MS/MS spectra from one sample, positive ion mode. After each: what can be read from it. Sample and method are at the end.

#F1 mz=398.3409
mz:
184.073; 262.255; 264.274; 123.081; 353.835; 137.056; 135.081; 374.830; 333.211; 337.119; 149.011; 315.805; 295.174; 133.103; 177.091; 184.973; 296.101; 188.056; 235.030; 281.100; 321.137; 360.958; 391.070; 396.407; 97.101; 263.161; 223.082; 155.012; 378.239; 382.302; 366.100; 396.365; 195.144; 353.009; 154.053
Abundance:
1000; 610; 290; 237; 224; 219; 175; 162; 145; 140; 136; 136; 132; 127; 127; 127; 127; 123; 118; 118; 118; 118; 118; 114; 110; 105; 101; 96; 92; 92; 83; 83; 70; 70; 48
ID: Unassigned. Retention time: 792 s.

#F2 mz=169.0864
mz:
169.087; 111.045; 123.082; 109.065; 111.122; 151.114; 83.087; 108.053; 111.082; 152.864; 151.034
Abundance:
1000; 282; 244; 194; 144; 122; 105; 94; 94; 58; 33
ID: Mass differences fit C2H4O2 to 109.065, C3H2O3 to 83.087. Retention time: 800 s.

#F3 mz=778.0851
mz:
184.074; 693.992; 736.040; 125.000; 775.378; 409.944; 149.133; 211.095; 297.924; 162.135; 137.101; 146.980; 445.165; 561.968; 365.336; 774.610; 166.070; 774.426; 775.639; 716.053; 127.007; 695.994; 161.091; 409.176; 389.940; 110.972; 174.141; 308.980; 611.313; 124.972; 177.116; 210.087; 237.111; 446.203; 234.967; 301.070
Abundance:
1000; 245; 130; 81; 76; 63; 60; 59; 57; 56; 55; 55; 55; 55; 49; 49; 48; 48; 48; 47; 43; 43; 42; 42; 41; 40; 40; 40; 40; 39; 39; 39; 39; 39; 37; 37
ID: Mass differences fit C3H6 to 736.040. Retention time: 802 s.

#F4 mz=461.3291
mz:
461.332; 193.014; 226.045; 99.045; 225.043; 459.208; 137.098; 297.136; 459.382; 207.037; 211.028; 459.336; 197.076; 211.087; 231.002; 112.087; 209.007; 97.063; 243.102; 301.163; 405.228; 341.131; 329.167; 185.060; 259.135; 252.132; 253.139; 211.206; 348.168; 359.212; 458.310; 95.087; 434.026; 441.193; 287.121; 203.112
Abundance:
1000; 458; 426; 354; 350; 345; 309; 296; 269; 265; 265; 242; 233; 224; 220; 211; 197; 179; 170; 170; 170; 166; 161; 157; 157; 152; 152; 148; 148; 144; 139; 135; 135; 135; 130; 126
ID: Unassigned. Retention time: 804 s.

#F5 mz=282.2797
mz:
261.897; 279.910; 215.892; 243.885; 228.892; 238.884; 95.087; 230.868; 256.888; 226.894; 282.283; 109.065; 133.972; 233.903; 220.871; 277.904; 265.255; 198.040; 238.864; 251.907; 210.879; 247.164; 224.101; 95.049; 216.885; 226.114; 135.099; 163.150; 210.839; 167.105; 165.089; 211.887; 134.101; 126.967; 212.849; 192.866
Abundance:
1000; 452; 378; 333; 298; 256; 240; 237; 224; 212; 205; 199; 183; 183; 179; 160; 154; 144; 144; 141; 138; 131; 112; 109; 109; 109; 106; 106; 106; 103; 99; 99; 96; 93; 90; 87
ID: Ion formula probably C18H36NO+. Much of the strong signal is not assigned to this ion. Retention time: 806 s.

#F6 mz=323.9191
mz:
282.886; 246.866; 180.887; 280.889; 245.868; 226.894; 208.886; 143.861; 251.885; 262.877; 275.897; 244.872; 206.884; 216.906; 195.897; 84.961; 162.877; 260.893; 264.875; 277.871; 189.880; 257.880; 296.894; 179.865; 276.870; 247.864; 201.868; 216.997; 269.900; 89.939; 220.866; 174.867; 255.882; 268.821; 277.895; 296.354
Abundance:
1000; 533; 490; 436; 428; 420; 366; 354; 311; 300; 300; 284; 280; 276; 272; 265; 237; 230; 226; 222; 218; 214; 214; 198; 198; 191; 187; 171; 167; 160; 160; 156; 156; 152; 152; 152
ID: Reads as inorganic or metal-containing ion. (p = 0.65). Retention time: 901 s.

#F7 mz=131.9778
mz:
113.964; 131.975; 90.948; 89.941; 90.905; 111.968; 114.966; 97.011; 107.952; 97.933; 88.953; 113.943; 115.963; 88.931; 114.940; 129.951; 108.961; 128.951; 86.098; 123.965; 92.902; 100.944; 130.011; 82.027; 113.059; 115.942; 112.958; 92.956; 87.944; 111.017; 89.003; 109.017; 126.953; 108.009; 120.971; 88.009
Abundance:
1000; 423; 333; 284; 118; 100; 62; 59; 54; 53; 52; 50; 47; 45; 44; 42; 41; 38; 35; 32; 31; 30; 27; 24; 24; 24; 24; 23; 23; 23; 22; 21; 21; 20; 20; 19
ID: Reads as inorganic or metal-containing ion. (p = 0.65). Retention time: 902 s.

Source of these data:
Species: Homo sapiens
MS platform: maXis 4G
Study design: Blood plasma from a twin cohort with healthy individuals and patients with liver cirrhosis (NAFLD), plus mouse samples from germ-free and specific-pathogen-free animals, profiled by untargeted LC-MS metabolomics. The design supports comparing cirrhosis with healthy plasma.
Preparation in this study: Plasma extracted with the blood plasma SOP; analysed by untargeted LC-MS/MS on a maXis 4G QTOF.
Clinical group: healthy
Material: blood plasma
Title: Nobel twin study blood plasma
Repository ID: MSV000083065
